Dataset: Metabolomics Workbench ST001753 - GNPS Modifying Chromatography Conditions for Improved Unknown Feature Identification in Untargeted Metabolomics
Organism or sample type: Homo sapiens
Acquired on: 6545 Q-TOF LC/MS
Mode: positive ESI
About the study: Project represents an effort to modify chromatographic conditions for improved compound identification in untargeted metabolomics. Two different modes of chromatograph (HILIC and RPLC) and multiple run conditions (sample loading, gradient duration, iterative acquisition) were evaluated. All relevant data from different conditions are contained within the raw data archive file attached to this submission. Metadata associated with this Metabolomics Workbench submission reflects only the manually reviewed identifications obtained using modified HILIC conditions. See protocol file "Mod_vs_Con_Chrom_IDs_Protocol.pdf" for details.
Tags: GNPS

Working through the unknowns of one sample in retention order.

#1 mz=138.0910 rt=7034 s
- > 50 %: 138.0911 [precursor]
- 20–50 %: 121.0884
- 5–20 %: 95.0722 / 96.0811 [C6H10N+ loss of C2H2O] / 120.0814 [C8H10N+ loss of H2O]
- ≤ 5 %: 66.0330 [C4H4N+ loss of C4H8O] / 67.0523 / 77.0378 [C6H5+ loss of C2H7NO] / 79.0533 [C6H7+ loss of C2H5NO] / 94.0635 / 95.0477 / 98.0479 / 108.0792 / 109.0872 / 110.0949
Result: Ion C8H12NO+, likely [M+H]+ of C8H11NO; structure open. (p = 0.73).
Chance of each structure: 2,4,6-Trimethylpyridine 1-oxide, Cc1cc(C)[n+]([O-])c(C)c1 as [M+H]+ 25%; 1-hydroxy-2,4,5-trimethylpyridin-1-ium, Cc1cc(C)[n+](O)cc1C as [M]+ 13%; 1-hydroxy-2,3,6-trimethylpyridin-1-ium, Cc1ccc(C)[n+](O)c1C as [M]+ 9%; 1-hydroxy-2,3,4-trimethylpyridin-1-ium, Cc1cc[n+](O)c(C)c1C as [M]+ 7%; 2,3,5-trimethyl-1-oxidopyridin-1-ium, Cc1cc(C)c(C)[n+]([O-])c1 as [M+H]+ 4%; none of these 42%

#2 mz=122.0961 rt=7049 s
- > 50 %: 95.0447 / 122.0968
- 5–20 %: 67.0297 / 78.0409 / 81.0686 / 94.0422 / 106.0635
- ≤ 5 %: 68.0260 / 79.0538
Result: Tentative composition C8H12N+. This ion alone may not settle the call.

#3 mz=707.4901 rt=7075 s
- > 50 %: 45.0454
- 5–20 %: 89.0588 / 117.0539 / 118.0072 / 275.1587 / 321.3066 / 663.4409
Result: Small ions: 117.0539 C5H9O3+, 89.0588 C4H9O2+. Formula: undetermined. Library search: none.

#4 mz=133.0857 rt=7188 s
- > 50 %: 45.0339 [C2H5O+ loss of C4H8O2]
- 20–50 %: 86.0935 / 105.0671
- 5–20 %: 62.9266 / 67.0546 [C5H7+ loss of CH6O3] / 87.9743
Result: Tentative composition C6H13O3+. (p = 0.54)
